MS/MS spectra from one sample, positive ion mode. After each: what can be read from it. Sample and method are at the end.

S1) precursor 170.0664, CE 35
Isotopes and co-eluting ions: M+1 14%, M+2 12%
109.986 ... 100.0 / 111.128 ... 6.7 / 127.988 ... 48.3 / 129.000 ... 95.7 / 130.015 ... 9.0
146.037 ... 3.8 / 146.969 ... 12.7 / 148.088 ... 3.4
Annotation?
Probably not a sample metabolite as such: magnesium adduct ion, MgC7H11N2Na+. This scan alone may not settle the call. Eluted at 5.0 min.

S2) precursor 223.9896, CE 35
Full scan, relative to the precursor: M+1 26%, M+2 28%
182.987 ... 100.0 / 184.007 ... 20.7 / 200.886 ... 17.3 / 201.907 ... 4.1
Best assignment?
Reads as inorganic or metal-containing ion. Eluted at 4.9 min.

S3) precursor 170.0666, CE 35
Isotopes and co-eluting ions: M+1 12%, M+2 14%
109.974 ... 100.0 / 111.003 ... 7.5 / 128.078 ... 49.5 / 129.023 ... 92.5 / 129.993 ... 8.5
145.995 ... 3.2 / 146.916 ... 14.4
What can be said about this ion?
Probably not a sample metabolite as such: magnesium adduct ion, MgC7H11N2Na+. This scan alone may not settle the call. Eluted at 4.9 min.

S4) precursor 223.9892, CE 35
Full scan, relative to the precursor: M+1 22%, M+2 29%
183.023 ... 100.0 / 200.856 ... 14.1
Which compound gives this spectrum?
Reads as inorganic or metal-containing ion. This scan alone may not settle the call. Eluted at 5.0 min.

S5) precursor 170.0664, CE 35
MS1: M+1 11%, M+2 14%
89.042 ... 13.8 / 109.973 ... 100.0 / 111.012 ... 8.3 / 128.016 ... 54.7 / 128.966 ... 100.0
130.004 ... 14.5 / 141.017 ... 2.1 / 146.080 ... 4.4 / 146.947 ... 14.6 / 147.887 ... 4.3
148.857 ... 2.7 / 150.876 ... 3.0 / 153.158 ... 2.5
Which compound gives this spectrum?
Probably not a sample metabolite as such: magnesium adduct ion, MgC7H11N2Na+. This scan alone may not settle the call. Eluted at 5.0 min.

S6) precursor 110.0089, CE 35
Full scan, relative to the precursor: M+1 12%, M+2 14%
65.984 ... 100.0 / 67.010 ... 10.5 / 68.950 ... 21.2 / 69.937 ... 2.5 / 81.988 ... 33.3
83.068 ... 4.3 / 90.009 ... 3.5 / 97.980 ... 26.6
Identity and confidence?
Reads as inorganic or metal-containing ion. Eluted at 4.9 min.

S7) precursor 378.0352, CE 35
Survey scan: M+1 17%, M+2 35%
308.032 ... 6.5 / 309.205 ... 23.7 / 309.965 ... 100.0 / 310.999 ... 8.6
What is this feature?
Reads as inorganic or metal-containing ion. This scan alone may not settle the call. Eluted at 5.0 min.

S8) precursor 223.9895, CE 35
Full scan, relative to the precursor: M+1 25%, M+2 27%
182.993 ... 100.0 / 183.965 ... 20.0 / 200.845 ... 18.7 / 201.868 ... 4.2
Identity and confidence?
Reads as inorganic or metal-containing ion. This scan alone may not settle the call. Eluted at 4.9 min.

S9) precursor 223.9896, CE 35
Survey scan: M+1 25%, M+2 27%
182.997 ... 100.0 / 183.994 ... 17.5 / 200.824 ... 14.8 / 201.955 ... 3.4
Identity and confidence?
Reads as inorganic or metal-containing ion. This scan alone may not settle the call. Eluted at 4.9 min.

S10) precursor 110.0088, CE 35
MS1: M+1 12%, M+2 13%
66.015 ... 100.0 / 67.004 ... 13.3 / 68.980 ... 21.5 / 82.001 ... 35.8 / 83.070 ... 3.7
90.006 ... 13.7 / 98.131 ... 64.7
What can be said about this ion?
Reads as inorganic or metal-containing ion. This scan alone may not settle the call. Eluted at 5.0 min.

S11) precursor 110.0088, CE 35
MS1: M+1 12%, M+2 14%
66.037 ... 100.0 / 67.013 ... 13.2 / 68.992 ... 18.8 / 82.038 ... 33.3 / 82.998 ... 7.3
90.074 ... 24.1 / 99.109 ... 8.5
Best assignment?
Reads as inorganic or metal-containing ion. This scan alone may not settle the call. Eluted at 5.0 min.

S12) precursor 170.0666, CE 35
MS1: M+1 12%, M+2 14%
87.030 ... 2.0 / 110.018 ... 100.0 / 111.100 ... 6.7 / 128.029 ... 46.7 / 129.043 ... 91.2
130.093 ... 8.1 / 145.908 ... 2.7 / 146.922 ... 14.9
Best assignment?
Probably not a sample metabolite as such: magnesium adduct ion, MgC7H11N2Na+. Eluted at 4.9 min.

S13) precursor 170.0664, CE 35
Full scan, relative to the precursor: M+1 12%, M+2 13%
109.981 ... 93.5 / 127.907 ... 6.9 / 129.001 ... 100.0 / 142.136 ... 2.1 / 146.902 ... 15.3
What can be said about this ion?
Probably not a sample metabolite as such: magnesium adduct ion, MgC7H11N2Na+. This scan alone may not settle the call. Eluted at 5.0 min.

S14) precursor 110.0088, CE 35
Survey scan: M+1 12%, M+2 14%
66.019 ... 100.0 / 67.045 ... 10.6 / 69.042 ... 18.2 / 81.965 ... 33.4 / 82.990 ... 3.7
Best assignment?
Reads as inorganic or metal-containing ion. This scan alone may not settle the call. Eluted at 5.0 min.

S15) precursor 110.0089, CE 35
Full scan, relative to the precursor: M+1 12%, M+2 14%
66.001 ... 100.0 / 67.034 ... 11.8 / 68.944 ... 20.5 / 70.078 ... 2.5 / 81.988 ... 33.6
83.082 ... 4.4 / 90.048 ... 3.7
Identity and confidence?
Reads as inorganic or metal-containing ion. This scan alone may not settle the call. Eluted at 4.9 min.

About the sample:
Listed for the study as a whole: Jatropha curcas, blank sample
Acquired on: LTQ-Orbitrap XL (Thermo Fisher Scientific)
Sample metadata: tissue: fruit; isolate: KDRI2022_SE15_JC0003; dev stage: stage 3
Data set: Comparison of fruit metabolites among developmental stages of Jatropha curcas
